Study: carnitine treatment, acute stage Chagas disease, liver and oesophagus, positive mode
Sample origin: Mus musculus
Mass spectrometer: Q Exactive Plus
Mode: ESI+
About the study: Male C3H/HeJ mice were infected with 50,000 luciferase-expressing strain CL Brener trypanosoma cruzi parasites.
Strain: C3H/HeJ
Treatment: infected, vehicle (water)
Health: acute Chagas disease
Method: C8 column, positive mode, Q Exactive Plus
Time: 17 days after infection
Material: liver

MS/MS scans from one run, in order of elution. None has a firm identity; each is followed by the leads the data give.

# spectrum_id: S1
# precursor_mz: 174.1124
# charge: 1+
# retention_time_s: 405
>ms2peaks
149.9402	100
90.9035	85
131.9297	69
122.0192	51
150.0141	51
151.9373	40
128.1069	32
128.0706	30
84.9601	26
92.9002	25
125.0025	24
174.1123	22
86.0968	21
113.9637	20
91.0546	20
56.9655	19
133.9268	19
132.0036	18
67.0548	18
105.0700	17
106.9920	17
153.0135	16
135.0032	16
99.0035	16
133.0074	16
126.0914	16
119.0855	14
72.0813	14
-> Ion formula probably C8H16NO3+. This spectrum alone may not be enough to confirm it. Much of the strong signal is not assigned to this ion.

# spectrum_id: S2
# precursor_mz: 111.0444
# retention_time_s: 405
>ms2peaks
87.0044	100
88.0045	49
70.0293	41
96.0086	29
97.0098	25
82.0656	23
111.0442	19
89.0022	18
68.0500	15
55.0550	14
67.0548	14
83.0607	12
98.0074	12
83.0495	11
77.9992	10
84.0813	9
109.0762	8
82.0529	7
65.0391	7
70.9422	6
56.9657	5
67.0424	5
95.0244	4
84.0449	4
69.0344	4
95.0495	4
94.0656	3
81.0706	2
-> Ion formula probably C6H7O2+. This spectrum alone may not be enough to confirm it.

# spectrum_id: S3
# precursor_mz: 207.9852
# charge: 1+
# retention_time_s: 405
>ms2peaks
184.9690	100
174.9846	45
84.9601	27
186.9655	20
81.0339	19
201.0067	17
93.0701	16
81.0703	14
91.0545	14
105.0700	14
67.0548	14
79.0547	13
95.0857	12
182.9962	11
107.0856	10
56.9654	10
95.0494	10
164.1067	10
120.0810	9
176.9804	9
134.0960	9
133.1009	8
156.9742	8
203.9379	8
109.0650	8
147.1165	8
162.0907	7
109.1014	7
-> Reads as inorganic or metal-containing ion. A better scan would help confirm this. Confidence 0.78.

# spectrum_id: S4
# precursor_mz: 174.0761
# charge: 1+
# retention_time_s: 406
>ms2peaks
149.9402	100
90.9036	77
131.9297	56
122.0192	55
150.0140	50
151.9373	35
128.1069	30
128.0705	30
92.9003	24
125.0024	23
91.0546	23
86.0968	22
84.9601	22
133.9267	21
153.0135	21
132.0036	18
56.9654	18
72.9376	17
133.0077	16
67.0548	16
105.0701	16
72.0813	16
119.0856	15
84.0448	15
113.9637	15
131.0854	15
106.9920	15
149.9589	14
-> Ion formula probably C7H12NO4+. This spectrum alone may not be enough to confirm it. Much of the strong signal is not assigned to this ion.

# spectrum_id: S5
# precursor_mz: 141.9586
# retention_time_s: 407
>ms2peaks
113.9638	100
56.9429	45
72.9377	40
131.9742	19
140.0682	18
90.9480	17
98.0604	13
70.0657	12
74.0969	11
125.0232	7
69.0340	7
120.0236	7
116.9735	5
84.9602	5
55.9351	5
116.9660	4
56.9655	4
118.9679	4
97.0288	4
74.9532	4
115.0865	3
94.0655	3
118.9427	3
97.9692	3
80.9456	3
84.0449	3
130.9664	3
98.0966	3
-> Reads as iron adduct ion (FeC3H4NO2+). Confidence 0.97.

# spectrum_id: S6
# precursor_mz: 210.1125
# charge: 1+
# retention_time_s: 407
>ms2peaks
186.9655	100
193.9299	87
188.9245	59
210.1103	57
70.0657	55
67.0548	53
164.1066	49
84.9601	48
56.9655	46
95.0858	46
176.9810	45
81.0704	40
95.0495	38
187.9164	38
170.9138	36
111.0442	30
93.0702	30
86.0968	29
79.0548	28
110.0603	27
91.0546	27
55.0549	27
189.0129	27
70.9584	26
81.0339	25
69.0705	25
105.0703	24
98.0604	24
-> Losses from the precursor: CH2O2 to 164.1066, C5H7NO3 to 81.0704. Small ions: 110.0603 C6H8NO+, 105.0703 C8H9+, 98.0604 C5H8NO+, 95.0858 C7H11+, 95.0495 C6H7O+, 93.0702 C7H9+, 91.0546 C7H7+, 86.0968 C5H12N+, 81.0704 C6H9+, 81.0339 C5H5O+, 79.0548 C6H7+, 70.0657 C4H8N+, 69.0705 C5H9+, 67.0548 C5H7+, 55.0549 C4H7+. Commonly read as 91.0546 (benzyl or tropylium), 86.0968 (leucine or isoleucine immonium), 70.0657 (proline immonium), though other structures fit. Formula: undetermined. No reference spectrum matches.

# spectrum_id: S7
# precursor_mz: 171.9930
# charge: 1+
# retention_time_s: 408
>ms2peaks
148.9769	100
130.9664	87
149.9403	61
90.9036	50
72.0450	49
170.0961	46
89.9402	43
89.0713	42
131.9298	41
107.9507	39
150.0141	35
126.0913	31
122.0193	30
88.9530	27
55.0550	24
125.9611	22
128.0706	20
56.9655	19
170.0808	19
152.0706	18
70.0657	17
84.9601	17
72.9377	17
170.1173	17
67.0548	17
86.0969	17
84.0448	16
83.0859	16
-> Reads as iron adduct ion (FeC4H8N2O2+). Confidence 0.91.

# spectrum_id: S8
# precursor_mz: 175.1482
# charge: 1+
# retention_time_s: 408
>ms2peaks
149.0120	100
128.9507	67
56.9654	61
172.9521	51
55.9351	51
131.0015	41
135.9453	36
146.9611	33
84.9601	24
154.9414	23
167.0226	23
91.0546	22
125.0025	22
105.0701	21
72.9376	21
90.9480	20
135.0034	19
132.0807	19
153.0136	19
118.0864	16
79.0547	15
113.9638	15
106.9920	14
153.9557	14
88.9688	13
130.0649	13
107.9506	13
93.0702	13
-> Ion formula probably C13H19+. This spectrum alone may not be enough to confirm it. Much of the strong signal is not assigned to this ion.

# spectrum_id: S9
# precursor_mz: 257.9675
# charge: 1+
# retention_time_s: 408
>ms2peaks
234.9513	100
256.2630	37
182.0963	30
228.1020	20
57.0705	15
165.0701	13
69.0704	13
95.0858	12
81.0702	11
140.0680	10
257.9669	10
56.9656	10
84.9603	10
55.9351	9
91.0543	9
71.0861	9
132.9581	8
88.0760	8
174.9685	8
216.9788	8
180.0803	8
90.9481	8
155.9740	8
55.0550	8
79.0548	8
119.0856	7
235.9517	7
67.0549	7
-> Reads as inorganic or metal-containing ion. A better scan would help confirm this. Confidence 0.78.

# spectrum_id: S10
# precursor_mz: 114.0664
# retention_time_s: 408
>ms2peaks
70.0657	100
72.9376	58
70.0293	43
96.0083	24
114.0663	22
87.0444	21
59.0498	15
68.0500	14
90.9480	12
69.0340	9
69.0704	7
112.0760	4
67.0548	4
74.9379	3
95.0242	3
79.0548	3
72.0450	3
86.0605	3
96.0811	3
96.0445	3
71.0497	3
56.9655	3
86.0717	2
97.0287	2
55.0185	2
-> Ion formula probably C4H8N3O+.

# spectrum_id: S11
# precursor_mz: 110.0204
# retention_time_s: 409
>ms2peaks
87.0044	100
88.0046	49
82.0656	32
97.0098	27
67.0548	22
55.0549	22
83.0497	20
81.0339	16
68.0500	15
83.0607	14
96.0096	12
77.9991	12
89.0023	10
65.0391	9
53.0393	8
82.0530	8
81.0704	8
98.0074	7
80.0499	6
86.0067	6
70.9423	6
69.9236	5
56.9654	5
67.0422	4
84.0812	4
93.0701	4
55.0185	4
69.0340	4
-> Reads as magnesium adduct ion (MgC2H4N3O+). A better scan would help confirm this. Confidence 0.89.

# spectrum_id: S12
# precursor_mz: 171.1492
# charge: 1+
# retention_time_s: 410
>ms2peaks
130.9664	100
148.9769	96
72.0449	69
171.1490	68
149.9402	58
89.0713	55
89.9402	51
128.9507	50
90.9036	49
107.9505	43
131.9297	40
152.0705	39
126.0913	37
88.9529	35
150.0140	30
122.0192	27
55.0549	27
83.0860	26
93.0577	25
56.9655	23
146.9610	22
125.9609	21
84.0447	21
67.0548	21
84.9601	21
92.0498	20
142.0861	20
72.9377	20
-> Ion formula probably C9H19N2O+. Much of the strong signal is not assigned to this ion.

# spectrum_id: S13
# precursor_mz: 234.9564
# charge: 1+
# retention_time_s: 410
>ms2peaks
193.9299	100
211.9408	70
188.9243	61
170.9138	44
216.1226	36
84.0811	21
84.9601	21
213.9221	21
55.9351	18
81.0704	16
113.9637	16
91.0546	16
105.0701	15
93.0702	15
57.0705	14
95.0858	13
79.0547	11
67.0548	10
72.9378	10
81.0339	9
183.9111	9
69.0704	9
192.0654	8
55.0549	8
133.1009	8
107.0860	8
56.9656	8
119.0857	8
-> Reads as inorganic or metal-containing ion. Confidence 0.80.

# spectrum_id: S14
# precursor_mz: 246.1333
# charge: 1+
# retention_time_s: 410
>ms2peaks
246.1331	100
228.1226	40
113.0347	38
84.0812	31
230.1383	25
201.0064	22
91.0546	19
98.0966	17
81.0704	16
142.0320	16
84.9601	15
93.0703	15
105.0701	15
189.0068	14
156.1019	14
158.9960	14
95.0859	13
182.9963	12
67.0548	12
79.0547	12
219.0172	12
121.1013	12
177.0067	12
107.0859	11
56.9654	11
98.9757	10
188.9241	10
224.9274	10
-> Ion formula probably C11H20NO5+. This ion alone may not settle the call. Confidence 0.87.
Assigned peaks: 67.0548 C5H7+; 79.0547 C6H7+; 81.0704 C6H9+; 84.0812 C5H10N+; 91.0546 C7H7+; 93.0703 C7H9+; 95.0859 C7H11+; 98.0966 C6H12N+; 105.0701 C8H9+; 107.0859 C8H11+; 121.1013 C9H13+; 156.1019 C8H14NO2+ (C3H6O3 lost); 228.1226 C11H18NO4+ (H2O lost); 246.1331 precursor

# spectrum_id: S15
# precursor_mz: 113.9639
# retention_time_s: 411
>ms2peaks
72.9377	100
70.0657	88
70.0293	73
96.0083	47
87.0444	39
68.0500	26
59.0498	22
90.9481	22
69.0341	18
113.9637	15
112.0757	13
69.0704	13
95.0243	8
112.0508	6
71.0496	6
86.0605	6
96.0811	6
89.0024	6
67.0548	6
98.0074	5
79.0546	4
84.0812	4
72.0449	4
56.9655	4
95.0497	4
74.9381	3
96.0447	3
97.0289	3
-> Reads as iron adduct ion (FeC2H4NO+). A better scan would help confirm this. Confidence 0.95.
